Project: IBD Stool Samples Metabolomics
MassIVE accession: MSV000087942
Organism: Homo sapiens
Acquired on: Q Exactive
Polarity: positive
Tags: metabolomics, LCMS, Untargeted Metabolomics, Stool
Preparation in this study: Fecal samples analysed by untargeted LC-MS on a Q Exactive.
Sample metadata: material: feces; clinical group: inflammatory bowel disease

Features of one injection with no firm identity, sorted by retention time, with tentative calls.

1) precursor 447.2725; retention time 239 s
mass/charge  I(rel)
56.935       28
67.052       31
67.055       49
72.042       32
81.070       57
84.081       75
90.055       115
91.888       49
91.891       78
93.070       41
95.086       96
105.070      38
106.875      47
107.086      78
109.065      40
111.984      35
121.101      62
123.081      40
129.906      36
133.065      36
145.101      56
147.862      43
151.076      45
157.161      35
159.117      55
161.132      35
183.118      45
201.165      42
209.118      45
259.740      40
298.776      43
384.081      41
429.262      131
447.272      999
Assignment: Losses from the precursor: H2O to 429.262. Low-mass fragments fit 107.086 C8H11+, 95.086 C7H11+, 90.055 C3H8NO2+.

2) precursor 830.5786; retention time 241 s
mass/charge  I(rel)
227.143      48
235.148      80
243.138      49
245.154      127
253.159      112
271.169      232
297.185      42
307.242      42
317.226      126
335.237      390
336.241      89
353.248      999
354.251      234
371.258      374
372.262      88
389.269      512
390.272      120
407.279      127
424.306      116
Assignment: Tentatively 3-alpha-7-beta-12-keto, CC(CCC(=O)O)C1CCC2C3C(O)CC4CC(O)CCC4(C)C3CC(=O)C12C or a related isomer (C24H38O5, [2M+NH4]+). Another ion of the same compound would help confirm this. Confidence 0.58.

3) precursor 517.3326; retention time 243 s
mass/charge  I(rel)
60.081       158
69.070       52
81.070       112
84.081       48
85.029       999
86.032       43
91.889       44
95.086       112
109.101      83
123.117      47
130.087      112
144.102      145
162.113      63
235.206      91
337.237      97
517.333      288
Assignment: Low-mass fragments fit 144.102 C7H14NO2+, 85.029 C4H5O2+, 60.081 C3H10N+.

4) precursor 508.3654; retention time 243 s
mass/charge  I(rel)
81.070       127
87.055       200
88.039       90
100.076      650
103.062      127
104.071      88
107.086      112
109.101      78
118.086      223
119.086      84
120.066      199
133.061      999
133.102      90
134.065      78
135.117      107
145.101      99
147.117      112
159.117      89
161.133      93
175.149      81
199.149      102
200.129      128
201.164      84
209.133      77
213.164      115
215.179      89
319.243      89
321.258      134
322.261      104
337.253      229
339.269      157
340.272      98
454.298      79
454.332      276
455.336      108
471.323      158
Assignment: Ion formula probably C29H50NO6+. This scan alone may not settle the call. Confidence 0.76.

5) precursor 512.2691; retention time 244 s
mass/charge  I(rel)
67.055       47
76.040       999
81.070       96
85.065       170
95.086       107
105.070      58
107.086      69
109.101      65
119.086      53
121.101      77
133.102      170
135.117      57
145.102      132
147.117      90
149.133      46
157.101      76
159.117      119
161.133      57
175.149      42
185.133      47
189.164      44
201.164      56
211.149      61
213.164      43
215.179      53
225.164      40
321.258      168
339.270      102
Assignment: Peaks explained: 321.258 C24H33+, 133.102 C10H13+, 85.065 C5H9O+, 76.040 C2H6NO2+. C26H42NO7S+; most likely C26H41NO7S as [M+H]+. No structure assigned. Class: Steroids and steroid derivatives. Confidence 0.72.
Chance of each structure: CC(CCC(=O)NCC(=O)O)C1CCC2C3CC=C4CC(OS(=O)(=O)O)CCC4(C)C3CCC12C as [M+H]+, p=0.27; CC(CCC(=O)NCC(=O)O)C1CCC2C3C(O)CC4CC(OS(=O)(=O)O)CCC4(C)C3CCC12C as [M+H-H2O]+, p=0.05; other, p=0.68

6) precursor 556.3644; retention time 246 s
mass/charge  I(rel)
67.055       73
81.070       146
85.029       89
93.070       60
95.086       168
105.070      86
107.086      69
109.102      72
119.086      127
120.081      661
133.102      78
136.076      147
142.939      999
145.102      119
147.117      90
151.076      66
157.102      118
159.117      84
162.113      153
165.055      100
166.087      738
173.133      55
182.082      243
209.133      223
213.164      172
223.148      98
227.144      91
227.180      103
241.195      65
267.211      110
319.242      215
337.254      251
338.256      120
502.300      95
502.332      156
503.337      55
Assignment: Fragments: 337.254 C24H33O+, 166.087 C9H12NO2+, 120.081 C8H10N+. Composition C33H50NO6+; not identified further. Confidence 1.00.

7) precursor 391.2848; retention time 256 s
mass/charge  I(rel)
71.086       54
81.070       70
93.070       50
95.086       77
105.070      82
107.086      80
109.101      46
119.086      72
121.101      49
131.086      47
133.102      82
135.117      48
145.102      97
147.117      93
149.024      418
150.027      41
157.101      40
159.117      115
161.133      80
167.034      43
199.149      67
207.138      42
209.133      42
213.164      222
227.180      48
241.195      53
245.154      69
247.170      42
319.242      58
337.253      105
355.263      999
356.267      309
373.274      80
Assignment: Fragment formulas: 355.263 C24H35O2+, 149.024 C8H5O3+. Likely cholic acid, CC(CCC(=O)O)C1CCC2C3C(O)CC4CC(O)CCC4(C)C3CC(O)C12C or a close isomer (C24H40O5, [M+H-H2O]+). Class: Steroids and steroid derivatives. Confidence 0.74.
Chance of each structure: cholic acid, CC(CCC(=O)O)C1CCC2C3C(O)CC4CC(O)CCC4(C)C3CC(O)C12C as [M+H-H2O]+, p=0.35; CC(CCC(=O)O)C1CCC2C3CCC4CC(O)CCC4(C)C34OC4CC12C as [M+H]+, p=0.04; 3beta-Hydroxy-11-oxo-5beta-cholan-24-oic Acid, CC(CCC(=O)O)C1CCC2C3CCC4CC(O)CCC4(C)C3C(=O)CC12C as [M+H]+, p=0.04; CC(CCC(=O)O)C1CCC2C3C(O)CC4CC(O)CCC4(C)C3C(O)CC12C as [M+H-H2O]+, p=0.04; 3alpha,12alpha,15alpha-Trihydroxy-5beta-cholan-24-oic Acid, CC(CCC(=O)O)C1CC(O)C2C3CCC4CC(O)CCC4(C)C3CC(O)C12C as [M+H-H2O]+, p=0.04; other, p=0.49

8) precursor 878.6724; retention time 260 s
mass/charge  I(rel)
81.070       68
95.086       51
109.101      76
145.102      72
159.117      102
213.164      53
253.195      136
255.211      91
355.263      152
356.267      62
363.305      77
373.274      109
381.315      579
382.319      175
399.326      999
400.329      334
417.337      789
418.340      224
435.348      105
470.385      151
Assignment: Low-mass fragments fit 159.117 C12H15+, 145.102 C11H13+, 109.101 C8H13+.

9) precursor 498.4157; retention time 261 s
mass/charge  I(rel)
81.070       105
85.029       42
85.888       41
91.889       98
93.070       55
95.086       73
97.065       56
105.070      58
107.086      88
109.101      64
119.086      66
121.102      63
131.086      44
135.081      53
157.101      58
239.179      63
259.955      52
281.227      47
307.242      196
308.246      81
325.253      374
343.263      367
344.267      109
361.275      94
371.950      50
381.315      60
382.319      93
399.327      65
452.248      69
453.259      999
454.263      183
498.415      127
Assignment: Low-mass fragments fit 107.086 C8H11+, 95.086 C7H11+, 81.070 C6H9+.

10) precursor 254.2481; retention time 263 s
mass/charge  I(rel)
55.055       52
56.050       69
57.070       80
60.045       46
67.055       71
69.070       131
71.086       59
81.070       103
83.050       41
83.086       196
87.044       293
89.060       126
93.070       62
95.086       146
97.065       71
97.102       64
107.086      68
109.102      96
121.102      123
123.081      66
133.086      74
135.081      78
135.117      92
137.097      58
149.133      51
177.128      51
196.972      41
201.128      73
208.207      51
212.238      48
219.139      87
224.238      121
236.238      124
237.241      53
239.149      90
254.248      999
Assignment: Main product ions: 95.086 C7H11+, 83.086 C6H11+. Composition C16H32NO+; not identified further. Confidence 0.97.

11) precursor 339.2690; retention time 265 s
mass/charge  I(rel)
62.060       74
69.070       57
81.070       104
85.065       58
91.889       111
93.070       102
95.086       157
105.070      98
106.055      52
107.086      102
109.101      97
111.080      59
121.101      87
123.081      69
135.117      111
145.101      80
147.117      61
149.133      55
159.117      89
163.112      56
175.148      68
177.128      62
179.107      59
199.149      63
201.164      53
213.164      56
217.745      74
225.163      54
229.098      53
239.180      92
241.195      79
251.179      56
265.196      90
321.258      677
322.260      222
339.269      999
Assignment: Ion formula probably C24H35O+. Confidence 0.54.
Chance of each structure for C24H34O [M+H]+: CC12CCC3C(CCC4CC(=C5C=CC=C5)CCC43C)C1CCC2O, p=0.15; other, p=0.85

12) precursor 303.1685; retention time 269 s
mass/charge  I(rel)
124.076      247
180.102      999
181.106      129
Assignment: Main product ions: 180.102 C10H14NO2+, 124.076 C7H10NO+. C17H23N2O3+; most likely C17H22N2O3 as [M+H]+. No structure assigned. Confidence 0.73.

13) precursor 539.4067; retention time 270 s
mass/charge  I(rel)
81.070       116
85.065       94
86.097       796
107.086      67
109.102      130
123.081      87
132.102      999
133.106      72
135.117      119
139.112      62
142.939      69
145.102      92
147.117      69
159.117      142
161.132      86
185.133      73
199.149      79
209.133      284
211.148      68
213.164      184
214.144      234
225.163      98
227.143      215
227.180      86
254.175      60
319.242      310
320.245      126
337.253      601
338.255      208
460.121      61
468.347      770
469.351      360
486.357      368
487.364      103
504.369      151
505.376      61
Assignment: Assigned ions: 132.102 C6H14NO2+, 86.097 C5H12N+. Likely Leucocholic acid, CC(C)CC(NC(=O)CCC(C)C1CCC2C3C(O)CC4CC(O)CCC4(C)C3CC(O)C12C)C(=O)O or a close isomer (C30H51NO6, [M+NH4]+). Class: Steroids and steroid derivatives. Confidence 0.81.
Chance of each structure for C30H51NO6 [M+NH4]+: Leucocholic acid, CC(C)CC(NC(=O)CCC(C)C1CCC2C3C(O)CC4CC(O)CCC4(C)C3CC(O)C12C)C(=O)O, p=0.81; other, p=0.19

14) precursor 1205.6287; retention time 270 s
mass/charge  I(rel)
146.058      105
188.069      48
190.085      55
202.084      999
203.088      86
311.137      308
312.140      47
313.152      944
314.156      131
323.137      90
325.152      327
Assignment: Ion formula probably C68H85N8O12+. Another ion of the same compound would help confirm this. Confidence 0.67.

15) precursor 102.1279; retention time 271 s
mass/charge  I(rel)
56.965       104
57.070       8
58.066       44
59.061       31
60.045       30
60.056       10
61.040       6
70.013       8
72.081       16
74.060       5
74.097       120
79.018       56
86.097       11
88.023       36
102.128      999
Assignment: Peaks explained: 74.097 C4H12N+, 72.081 C4H10N+, 58.066 C3H8N+. C6H16N+; most likely C6H15N as [M+H]+. No structure assigned.
